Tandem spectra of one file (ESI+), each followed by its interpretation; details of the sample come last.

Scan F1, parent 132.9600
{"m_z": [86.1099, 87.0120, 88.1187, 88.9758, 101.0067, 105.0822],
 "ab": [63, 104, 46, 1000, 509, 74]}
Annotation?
Likely inorganic or metal-containing ion. A better scan would help confirm this. Estimated probability 0.78. Eluted at 15.2 min.

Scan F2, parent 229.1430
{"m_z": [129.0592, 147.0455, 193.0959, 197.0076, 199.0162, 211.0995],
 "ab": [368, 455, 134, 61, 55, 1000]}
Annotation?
Tentative composition C12H21O4+. A better scan would help confirm this. Much of the strong signal is not assigned to this ion. Eluted at 15.2 min.

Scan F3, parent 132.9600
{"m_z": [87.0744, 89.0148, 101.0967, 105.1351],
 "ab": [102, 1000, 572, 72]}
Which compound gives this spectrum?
Likely inorganic or metal-containing ion. A better scan would help confirm this. Estimated probability 0.78. Eluted at 15.3 min.

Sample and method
Source: Homo sapiens
Acquired on: LTQ Orbitrap Velos (Thermo Scientific)
Preparation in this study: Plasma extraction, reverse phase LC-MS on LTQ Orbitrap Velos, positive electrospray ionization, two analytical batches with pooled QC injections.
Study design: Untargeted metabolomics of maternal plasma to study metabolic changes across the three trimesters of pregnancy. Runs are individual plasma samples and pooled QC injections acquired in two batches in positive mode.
Material: maternal plasma
Dataset: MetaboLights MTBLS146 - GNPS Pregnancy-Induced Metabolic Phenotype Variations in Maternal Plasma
Keywords: Homo sapiens
